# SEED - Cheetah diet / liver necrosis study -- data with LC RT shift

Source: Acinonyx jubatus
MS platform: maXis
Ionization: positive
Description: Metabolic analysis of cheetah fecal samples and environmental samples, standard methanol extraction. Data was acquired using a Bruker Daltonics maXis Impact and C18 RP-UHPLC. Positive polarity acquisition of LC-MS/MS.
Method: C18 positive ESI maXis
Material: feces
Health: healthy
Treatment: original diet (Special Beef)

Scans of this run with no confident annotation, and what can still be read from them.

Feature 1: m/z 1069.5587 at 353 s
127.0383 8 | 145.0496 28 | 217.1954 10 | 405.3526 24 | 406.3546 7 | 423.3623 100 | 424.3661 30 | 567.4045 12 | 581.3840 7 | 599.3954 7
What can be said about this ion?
[M+H]+ of C54H84O21; probably Soyasaponin bg, CC1=C(O)C(=O)CC(OC2CC(C)(C)CC3C4=CCC5C6(C)CCC(OC7OC(C(=O)O)C(O)C(O)C7OC7OC(CO)C(O)C(O)C7OC7OC(C)C(O)C(O)C7O)C(C)(CO)C6CCC5(C)C4(C)CCC23C)O1 or a near isomer.
Chance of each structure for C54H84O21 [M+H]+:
  Soyasaponin bg, CC1=C(O)C(=O)CC(OC2CC(C)(C)CC3C4=CCC5C6(C)CCC(OC7OC(C(=O)O)C(O)C(O)C7OC7OC(CO)C(O)C(O)C7OC7OC(C)C(O)C(O)C7O)C(C)(CO)C6CCC5(C)C4(C)CCC23C)O1, p=72%
  not listed, p=28%
Fragment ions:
  127.0383: C6H7O3+
  145.0496: C6H9O4+
  217.1954: C16H25+
  405.3526: C30H45+
  423.3623: C30H47O+
  599.3954: C36H55O7+

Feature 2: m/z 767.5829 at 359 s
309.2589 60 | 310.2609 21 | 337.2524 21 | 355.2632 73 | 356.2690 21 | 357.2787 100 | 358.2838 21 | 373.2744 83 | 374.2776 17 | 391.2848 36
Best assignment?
[M+H]+ of C48H78O7; a weak lead is CC(CCC(=O)OC1CCC2(C)C(C1)CC(O)C1C2CCC2(C)C(C(C)CCC(=O)O)CCC12)C1CCC2C3C(O)CC4CC(O)CCC4(C)C3CCC12C or something close to it.
Chance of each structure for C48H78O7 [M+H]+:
  CC(CCC(=O)OC1CCC2(C)C(CCC3C2CC(O)C2(C)C(C(C)CCC(=O)O)CCC32)C1)C1CCC2C3CCC4CC(O)CCC4(C)C3CC(O)C12C, p=10%
  CC(CCC(=O)OC1CCC2(C)C(C1)CC(O)C1C2CCC2(C)C(C(C)CCC(=O)O)CCC12)C1CCC2C3C(O)CC4CC(O)CCC4(C)C3CCC12C, p=10%
  CC(CCC(=O)O)C1CCC2C3C(O)CC4CC(OC(=O)CCC(C)C5CCC6C7CCC8CC(O)CCC8(C)C7CC(O)C56C)CCC4(C)C3CCC12C, p=4%
  CC(CCC(=O)OC1CCC2(C)C(CCC3C2CC(O)C2(C)C(C(C)CCC(=O)O)CCC32)C1)C1CCC2C3C(O)CC4CC(O)CCC4(C)C3CCC12C, p=3%
  not listed, p=73%
Fragment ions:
  337.2524: C24H33O+
  355.2632: C24H35O2+
  357.2787: C24H37O2+
  373.2744: C24H37O3+
  391.2848: C24H39O4+

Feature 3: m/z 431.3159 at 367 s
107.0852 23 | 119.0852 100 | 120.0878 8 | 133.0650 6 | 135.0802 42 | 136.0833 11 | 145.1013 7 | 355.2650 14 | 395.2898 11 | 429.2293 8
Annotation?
C27H43O4+; most likely C27H42O4 as [M+H]+. No structure assigned.
Fragment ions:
  107.0852: C8H11+
  119.0852: C9H11+
  133.0650: C9H9O+
  135.0802: C9H11O+
  145.1013: C11H13+

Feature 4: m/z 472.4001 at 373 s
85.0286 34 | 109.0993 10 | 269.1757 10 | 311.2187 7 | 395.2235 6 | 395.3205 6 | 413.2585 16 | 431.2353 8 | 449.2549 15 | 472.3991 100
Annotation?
Best ion formula, uncertain: C27H54NO5+.

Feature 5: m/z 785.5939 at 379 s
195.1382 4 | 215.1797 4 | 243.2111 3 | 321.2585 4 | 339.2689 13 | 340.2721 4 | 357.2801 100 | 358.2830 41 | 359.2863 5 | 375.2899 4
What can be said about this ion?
Ion formula C48H81O8+; adduct and structure open.

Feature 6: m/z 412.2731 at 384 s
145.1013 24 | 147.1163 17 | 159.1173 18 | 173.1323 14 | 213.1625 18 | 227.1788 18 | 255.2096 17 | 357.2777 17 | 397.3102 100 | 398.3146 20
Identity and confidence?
Fragments with one fitting formula: 173.1323 C13H17+, 159.1173 C12H15+, 147.1163 C11H15+, 145.1013 C11H13+. No formula scored well. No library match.

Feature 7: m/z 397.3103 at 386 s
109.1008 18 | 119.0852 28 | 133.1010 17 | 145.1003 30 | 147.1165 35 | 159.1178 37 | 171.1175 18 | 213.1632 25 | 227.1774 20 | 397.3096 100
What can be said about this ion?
C27H41O2+; most likely C27H44O4 as [M+H-2H2O]+. No structure assigned. Class: Steroids and steroid derivatives.
Fragment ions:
  109.1008: C8H13+
  119.0852: C9H11+
  133.1010: C10H13+
  145.1003: C11H13+
  147.1165: C11H15+
  171.1175: C13H15+
  213.1632: C16H21+
  397.3096: C27H41O2+ (precursor)

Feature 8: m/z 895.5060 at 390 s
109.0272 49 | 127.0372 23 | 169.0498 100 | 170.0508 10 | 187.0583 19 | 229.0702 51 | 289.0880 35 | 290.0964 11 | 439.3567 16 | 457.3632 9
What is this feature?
Best ion formula, uncertain: C47H75O16+. This ion alone may not settle the call.
Fragment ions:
  109.0272: C6H5O2+
  169.0498: C8H9O4+
  229.0702: C10H13O6+
  439.3567: C30H47O2+

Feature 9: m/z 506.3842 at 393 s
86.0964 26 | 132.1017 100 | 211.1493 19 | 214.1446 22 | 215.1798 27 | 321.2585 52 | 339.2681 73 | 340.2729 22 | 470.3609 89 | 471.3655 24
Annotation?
[M+H]+ of C30H51NO5; probably leucinodeoxycholic acid, CC(C)CC(NC(=O)CCC(C)C1CCC2C3CCC4CC(O)CCC4(C)C3CC(O)C12C)C(=O)O or a near isomer. Class: Steroids and steroid derivatives.
Chance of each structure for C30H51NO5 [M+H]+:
  leucinodeoxycholic acid, CC(C)CC(NC(=O)CCC(C)C1CCC2C3CCC4CC(O)CCC4(C)C3CC(O)C12C)C(=O)O, p=75%
  Ile-DCA, CCC(C)C(NC(=O)CCC(C)C1CCC2C3CCC4CC(O)CCC4(C)C3CC(O)C12C)C(=O)O, p=3%
  not listed, p=22%
Fragment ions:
  86.0964: C5H12N+
  132.1017: C6H14NO2+
  215.1798: C16H23+
  470.3609: C30H48NO3+

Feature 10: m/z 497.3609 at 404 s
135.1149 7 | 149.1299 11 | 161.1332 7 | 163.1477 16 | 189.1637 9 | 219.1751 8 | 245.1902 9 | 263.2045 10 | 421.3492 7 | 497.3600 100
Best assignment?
Best ion formula, uncertain: C30H50NaO4+. A better scan would help confirm this.
Fragment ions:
  161.1332: C12H17+
  163.1477: C12H19+
  189.1637: C14H21+
  245.1902: C17H25O+
  497.3600: C30H50NaO4+ (precursor)

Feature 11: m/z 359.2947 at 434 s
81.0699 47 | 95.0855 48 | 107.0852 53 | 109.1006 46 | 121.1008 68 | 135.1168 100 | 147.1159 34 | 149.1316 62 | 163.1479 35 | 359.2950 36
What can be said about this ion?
Tentatively Lithocholic acid, CC(CCC(=O)O)C1CCC2C3CCC4CC(O)CCC4(C)C3CCC12C (C24H40O3, [M+H-H2O]+).
Chance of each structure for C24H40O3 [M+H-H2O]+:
  Lithocholic acid, CC(CCC(=O)O)C1CCC2C3CCC4CC(O)CCC4(C)C3CCC12C, p=60%
  CC(CCC(=O)O)C1CCC2C3CCC4CCCC(O)C4(C)C3CCC12C, p=4%
  7alpha-Hydroxy-5beta-cholan-24-oic Acid, CC(CCC(=O)O)C1CCC2C3C(O)CC4CCCCC4(C)C3CCC12C, p=3%
  not listed, p=33%
Fragment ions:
  81.0699: C6H9+
  95.0855: C7H11+
  107.0852: C8H11+
  109.1006: C8H13+
  121.1008: C9H13+
  135.1168: C10H15+
  147.1159: C11H15+
  149.1316: C11H17+
  163.1479: C12H19+
  359.2950: C24H39O2+ (precursor)

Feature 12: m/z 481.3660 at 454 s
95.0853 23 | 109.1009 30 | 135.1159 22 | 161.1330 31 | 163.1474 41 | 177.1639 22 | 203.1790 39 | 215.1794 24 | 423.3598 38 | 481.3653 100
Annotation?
C30H50NaO3+; most likely C30H50O3 as [M+Na]+. No structure assigned.
Fragment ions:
  95.0853: C7H11+
  109.1009: C8H13+
  135.1159: C10H15+
  161.1330: C12H17+
  163.1474: C12H19+
  177.1639: C13H21+
  203.1790: C15H23+
  215.1794: C16H23+
  481.3653: C30H50NaO3+ (precursor)

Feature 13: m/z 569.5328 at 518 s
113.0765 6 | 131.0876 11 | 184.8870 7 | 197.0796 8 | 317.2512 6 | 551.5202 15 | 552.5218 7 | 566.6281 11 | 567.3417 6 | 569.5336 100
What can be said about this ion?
Likely inorganic or metal-containing ion. A better scan would help confirm this.

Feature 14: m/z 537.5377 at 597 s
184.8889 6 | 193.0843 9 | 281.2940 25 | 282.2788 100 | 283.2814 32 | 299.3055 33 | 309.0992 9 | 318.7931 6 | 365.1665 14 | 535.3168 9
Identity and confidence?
C34H69N2O2+; most likely C34H68N2O2 as [M+H]+. No structure assigned. A better scan would help confirm this.
Chance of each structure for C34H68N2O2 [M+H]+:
  N-[2-(hexadecanoylamino)ethyl]hexadecanamide, CCCCCCCCCCCCCCCC(=O)NCCNC(=O)CCCCCCCCCCCCCCC, p=48%
  2-hexyl-N-[2-(2-hexyldecanoylamino)ethyl]decanamide, CCCCCCCCC(CCCCCC)C(=O)NCCNC(=O)C(CCCCCC)CCCCCCCC, p=3%
  not listed, p=49%
Fragment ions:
  281.2940: C18H37N2+
  282.2788: C18H36NO+
  299.3055: C18H39N2O+

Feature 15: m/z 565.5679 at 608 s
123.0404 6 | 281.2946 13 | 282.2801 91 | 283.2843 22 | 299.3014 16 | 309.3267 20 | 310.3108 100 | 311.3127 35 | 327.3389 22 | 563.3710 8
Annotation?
[M+H]+ of C36H72N2O2; probably N-[2-(hexadecanoylamino)ethyl]octadecanamide, CCCCCCCCCCCCCCCCCC(=O)NCCNC(=O)CCCCCCCCCCCCCCC or a near isomer.

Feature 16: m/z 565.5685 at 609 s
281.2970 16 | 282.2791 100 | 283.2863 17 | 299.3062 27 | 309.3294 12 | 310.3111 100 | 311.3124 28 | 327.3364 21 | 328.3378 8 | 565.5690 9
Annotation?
[M+H]+ of C36H72N2O2; probably N-[2-(hexadecanoylamino)ethyl]octadecanamide, CCCCCCCCCCCCCCCCCC(=O)NCCNC(=O)CCCCCCCCCCCCCCC or a near isomer.
Chance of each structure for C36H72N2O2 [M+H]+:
  N-[2-(hexadecanoylamino)ethyl]octadecanamide, CCCCCCCCCCCCCCCCCC(=O)NCCNC(=O)CCCCCCCCCCCCCCC, p=73%
  not listed, p=27%
Fragment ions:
  282.2791: C18H36NO+
  299.3062: C18H39N2O+
  310.3111: C20H40NO+
  327.3364: C20H43N2O+
  565.5690: C36H73N2O2+ (precursor)

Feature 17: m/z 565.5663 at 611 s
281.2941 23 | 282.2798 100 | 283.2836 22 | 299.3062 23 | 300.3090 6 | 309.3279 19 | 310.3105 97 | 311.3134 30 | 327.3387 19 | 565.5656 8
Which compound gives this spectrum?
Best ion formula, uncertain: C36H73N2O2+. This spectrum alone may not be enough to confirm it.
Chance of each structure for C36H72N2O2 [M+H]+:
  N-[2-(hexadecanoylamino)ethyl]octadecanamide, CCCCCCCCCCCCCCCCCC(=O)NCCNC(=O)CCCCCCCCCCCCCCC, p=11%
  CCCCCCCCCCCCCCCC(=O)NCCN(CC)C(=O)CCCCCCCCCCCCCCC (in silico), p=5%
  not listed, p=84%
Fragment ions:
  281.2941: C18H37N2+
  282.2798: C18H36NO+
  299.3062: C18H39N2O+
  310.3105: C20H40NO+
  565.5656: C36H73N2O2+ (precursor)

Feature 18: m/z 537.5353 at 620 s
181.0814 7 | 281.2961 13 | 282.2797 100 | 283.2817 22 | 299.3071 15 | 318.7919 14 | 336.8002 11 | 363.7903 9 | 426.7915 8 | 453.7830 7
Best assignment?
[M+H]+ of C34H68N2O2; a weak lead is N-[2-(hexadecanoylamino)ethyl]hexadecanamide, CCCCCCCCCCCCCCCC(=O)NCCNC(=O)CCCCCCCCCCCCCCC or something close to it.
Chance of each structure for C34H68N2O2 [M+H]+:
  N-[2-(hexadecanoylamino)ethyl]hexadecanamide, CCCCCCCCCCCCCCCC(=O)NCCNC(=O)CCCCCCCCCCCCCCC, p=64%
  not listed, p=36%
Fragment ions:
  282.2797: C18H36NO+

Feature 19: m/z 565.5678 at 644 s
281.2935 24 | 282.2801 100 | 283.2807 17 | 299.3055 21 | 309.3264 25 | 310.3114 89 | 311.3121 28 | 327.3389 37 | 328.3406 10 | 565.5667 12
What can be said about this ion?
Ion formula C36H73N2O2+; adduct and structure open. A better scan would help confirm this.

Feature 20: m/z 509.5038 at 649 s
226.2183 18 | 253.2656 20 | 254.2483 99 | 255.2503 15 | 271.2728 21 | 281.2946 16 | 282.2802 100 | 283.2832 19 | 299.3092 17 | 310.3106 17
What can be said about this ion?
Ion formula C32H65N2O2+; adduct and structure open. A better scan would help confirm this.

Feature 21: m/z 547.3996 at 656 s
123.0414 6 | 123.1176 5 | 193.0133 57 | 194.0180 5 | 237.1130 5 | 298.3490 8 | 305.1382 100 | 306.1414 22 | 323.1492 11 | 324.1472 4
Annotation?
C33H55O6+; most likely C33H54O6 as [M+H]+. No structure assigned. Class: Benzene and substituted derivatives.
Chance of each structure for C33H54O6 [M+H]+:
  Tris(2-ethylhexyl)trimellitate, CCCCC(CC)COC(=O)c1ccc(C(=O)OCC(CC)CCCC)c(C(=O)OCC(CC)CCCC)c1, p=27%
  trioctyl benzene-1,2,4-tricarboxylate, CCCCCCCCOC(=O)c1ccc(C(=O)OCCCCCCCC)c(C(=O)OCCCCCCCC)c1, p=19%
  tris(6-methylheptyl) benzene-1,2,4-tricarboxylate, CC(C)CCCCCOC(=O)c1ccc(C(=O)OCCCCCC(C)C)c(C(=O)OCCCCCC(C)C)c1, p=5%
  trioctan-2-yl benzene-1,2,4-tricarboxylate, CCCCCCC(C)OC(=O)c1ccc(C(=O)OC(C)CCCCCC)c(C(=O)OC(C)CCCCCC)c1, p=4%
  not listed, p=45%
Fragment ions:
  123.1176: C9H15+
  193.0133: C9H5O5+
  305.1382: C17H21O5+
  323.1492: C17H23O6+

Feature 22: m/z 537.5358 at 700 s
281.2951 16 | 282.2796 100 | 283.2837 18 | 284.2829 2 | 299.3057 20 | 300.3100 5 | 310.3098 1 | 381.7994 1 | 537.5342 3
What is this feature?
[M+H]+ of C34H68N2O2; a weak lead is N-[2-(hexadecanoylamino)ethyl]hexadecanamide, CCCCCCCCCCCCCCCC(=O)NCCNC(=O)CCCCCCCCCCCCCCC or something close to it. Class: Fatty Acyls.
Chance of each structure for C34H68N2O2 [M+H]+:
  N-[2-(hexadecanoylamino)ethyl]hexadecanamide, CCCCCCCCCCCCCCCC(=O)NCCNC(=O)CCCCCCCCCCCCCCC, p=68%
  not listed, p=32%
Fragment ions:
  281.2951: C18H37N2+
  282.2796: C18H36NO+
  299.3057: C18H39N2O+
  537.5342: C34H69N2O2+ (precursor)

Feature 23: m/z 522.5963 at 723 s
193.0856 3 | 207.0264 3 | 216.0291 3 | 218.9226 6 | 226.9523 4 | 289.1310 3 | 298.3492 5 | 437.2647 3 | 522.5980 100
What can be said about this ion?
Best ion formula, uncertain: C36H76N+. A better scan would help confirm this.

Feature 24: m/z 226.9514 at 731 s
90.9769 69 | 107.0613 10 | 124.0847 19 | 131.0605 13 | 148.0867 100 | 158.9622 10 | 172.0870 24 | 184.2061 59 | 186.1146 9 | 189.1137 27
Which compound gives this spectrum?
Likely inorganic or metal-containing ion. A better scan would help confirm this.

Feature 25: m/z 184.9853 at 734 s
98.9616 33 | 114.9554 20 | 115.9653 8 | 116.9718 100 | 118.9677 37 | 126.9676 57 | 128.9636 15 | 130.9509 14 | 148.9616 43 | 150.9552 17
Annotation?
Likely inorganic or metal-containing ion.

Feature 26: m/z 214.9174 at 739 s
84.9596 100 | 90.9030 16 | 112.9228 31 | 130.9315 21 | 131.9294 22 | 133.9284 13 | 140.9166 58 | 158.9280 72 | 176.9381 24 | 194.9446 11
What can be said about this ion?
Likely inorganic or metal-containing ion.

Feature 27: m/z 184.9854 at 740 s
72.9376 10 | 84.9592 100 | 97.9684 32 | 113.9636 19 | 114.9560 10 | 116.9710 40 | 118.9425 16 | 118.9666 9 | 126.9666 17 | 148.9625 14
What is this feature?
Likely inorganic or metal-containing ion.

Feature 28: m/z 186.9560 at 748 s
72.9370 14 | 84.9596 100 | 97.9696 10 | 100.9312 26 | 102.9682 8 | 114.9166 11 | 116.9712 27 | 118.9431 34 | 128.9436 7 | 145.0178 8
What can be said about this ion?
Likely inorganic or metal-containing ion.
